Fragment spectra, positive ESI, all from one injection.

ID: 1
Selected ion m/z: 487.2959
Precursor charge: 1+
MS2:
319.1093 = 21 [C17H20O4P+]
375.1718 = 100 [C21H28O4P+]
376.1751 = 10
431.2346 = 16 [C25H36O4P+]
$$$$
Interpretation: [M+H]+ of C29H43O4P; best candidate, uncertain: CC(C)(C)c1cc2c(c(C(C)(C)C)c1)OP(=O)(O)Oc1c(cc(C(C)(C)C)cc1C(C)(C)C)C2. Retention time: 5.9 min.
Chance of each structure for C29H43O4P [M+H]+: 53% CC(C)(C)c1cc2c(c(C(C)(C)C)c1)OP(=O)(O)Oc1c(cc(C(C)(C)C)cc1C(C)(C)C)C2 | 4% CC(C)(C)c1ccc2c(C(C)(C)C)c1Cc1c(C(C)(C)C)ccc(c1C(C)(C)C)OP(=O)(O)O2 | 4% COP1(=O)Oc2c(cc(C(C)(C)C)cc2C(C)(C)C)-c2cc(C(C)(C)C)cc(C(C)(C)C)c2O1 | 4% CC(C)(C)c1cc2c(c(C(C)(C)C)c1)Cc1c(cc(C(C)(C)C)cc1C(C)(C)C)OP(=O)(O)O2 | 35% not listed

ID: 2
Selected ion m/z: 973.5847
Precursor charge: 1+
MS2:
263.0083 = 5 [C5H13O8P2+]
319.0672 = 11
375.1172 = 55
431.1641 = 45 [C30H23O3+]
487.2507 = 100 [C28H41O3P2+]
487.9766 = 2
$$$$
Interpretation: Tentative composition C58H87O8P2+. A better scan would help confirm this. Retention time: 6.0 min.
Chance of each structure for C29H43O4P [2M+H]+: 30% CC(C)(C)c1cc2c(c(C(C)(C)C)c1)OP(=O)(O)Oc1c(cc(C(C)(C)C)cc1C(C)(C)C)C2 | 70% not listed

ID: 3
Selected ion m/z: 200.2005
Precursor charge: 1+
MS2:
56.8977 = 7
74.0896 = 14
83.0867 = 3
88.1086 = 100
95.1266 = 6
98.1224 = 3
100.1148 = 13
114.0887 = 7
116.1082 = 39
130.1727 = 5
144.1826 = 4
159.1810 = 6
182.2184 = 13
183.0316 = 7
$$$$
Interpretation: Tentative composition C12H26NO+. Much of the strong signal is not assigned to this ion. Retention time: 6.1 min.

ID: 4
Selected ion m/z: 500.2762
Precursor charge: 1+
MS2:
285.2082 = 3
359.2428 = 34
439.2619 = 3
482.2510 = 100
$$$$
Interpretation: Tentative composition C28H34N7O2+. Much of the strong signal is not assigned to this ion. Retention time: 6.2 min.

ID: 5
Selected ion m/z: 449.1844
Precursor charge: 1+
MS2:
97.0045 = 8 [CH6O3P+]
117.0098 = 100
147.0205 = 56 [C5H8O3P+]
149.0360 = 14 [C5H10O3P+]
165.0310 = 25 [C5H10O4P+]
179.0467 = 15 [C6H12O4P+]
197.0574 = 7
213.0077 = 18 [C5H11O5P2+]
215.0829 = 7 [C10H16O3P+]
243.0181 = 92 [C6H13O6P2+]
353.1876 = 8 [C19H30O4P+]
361.0961 = 15 [C15H23O6P2+]
417.1584 = 21 [C19H31O6P2+]
449.1852 = 7 [precursor]
$$$$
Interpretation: Tentative composition C20H35O7P2+. Retention time: 6.3 min.

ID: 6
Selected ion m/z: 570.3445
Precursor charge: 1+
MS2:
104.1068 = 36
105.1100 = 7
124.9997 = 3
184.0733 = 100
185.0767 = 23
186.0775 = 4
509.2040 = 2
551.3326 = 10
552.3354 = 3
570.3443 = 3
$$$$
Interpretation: A weak lead: LPC 22:6, C30H50NO7P, [M+H]+. What was isolated is the M+2 isotope of that ion. Retention time: 6.5 min.

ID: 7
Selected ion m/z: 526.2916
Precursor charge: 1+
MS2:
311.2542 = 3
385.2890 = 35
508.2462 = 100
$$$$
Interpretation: The ion is C27H45NO7P+. A better scan would help confirm this. Much of the strong signal is not assigned to this ion. Retention time: 6.6 min.

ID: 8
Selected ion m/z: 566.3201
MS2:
104.1068 = 37 [C5H14NO+]
146.9818 = 4 [C2H5NaO4P+]
507.2479 = 100 [C25H41NaO7P+]
566.3216 = 11 [precursor]
$$$$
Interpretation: Probably LPC 20:4, C28H50NO7P, as [M+Na]+. Retention time: 6.6 min.

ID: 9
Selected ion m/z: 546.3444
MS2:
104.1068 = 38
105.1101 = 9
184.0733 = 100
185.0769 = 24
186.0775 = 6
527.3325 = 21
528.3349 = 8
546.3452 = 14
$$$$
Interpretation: A weak lead: LPC 20:4, C28H50NO7P, [M+H]+. What was isolated is the M+2 isotope of that ion. Retention time: 6.6 min.

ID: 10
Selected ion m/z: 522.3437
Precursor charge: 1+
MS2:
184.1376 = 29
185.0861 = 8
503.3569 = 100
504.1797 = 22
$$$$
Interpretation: Tentative composition C26H51NO7P+. What was isolated is the M+2 isotope of that ion. Retention time: 6.8 min.

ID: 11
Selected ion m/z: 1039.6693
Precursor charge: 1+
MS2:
104.1069 = 55 [C5H14NO+]
105.1101 = 3
124.9999 = 4 [C2H6O4P+]
184.0735 = 100 [C5H15NO4P+]
185.0770 = 6
258.1105 = 4
337.2745 = 3
502.3303 = 16
503.3338 = 6
520.3406 = 69
521.3434 = 25
522.3458 = 4
$$$$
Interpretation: Tentative composition C52H101N2O14P2+. Class: Glycerophospholipids. Retention time: 6.8 min.

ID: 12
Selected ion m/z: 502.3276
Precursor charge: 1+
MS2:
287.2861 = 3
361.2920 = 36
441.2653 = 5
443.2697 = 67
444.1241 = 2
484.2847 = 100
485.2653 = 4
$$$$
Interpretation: Tentative composition C26H49NO6P+. A better scan would help confirm this. Retention time: 6.8 min.

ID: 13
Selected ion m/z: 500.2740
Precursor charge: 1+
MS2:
120.9660 = 3
145.9977 = 2
195.0028 = 3
337.2738 = 9 [C21H37O3+]
359.2556 = 2
377.2661 = 2
439.2219 = 15 [C21H37NaO6P+]
457.2323 = 100 [C21H39NaO7P+]
$$$$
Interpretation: A weak lead: LPE 18:2, C23H44NO7P, [M+Na]+. Retention time: 7.0 min.

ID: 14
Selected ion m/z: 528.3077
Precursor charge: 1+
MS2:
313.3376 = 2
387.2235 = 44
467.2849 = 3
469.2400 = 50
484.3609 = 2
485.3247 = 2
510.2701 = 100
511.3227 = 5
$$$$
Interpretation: The ion is C27H47NO7P+. A better scan would help confirm this. Retention time: 7.1 min.

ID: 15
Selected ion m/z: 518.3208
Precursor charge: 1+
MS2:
104.1069 = 4
146.9819 = 97 [C2H5NaO4P+]
313.2741 = 71 [C19H37O3+]
335.2559 = 3
459.2487 = 100 [C21H41NaO7P+]
518.3221 = 18 [precursor]
$$$$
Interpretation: A weak lead: LPC 16:0, C24H50NO7P, [M+Na]+. Retention time: 7.2 min.

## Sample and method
Organism or sample type: Homo sapiens
Preparation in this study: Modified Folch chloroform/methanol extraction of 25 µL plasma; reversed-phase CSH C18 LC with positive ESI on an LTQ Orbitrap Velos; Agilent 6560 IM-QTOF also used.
Material: plasma
Extract: modified Folch chloroform/methanol
Method: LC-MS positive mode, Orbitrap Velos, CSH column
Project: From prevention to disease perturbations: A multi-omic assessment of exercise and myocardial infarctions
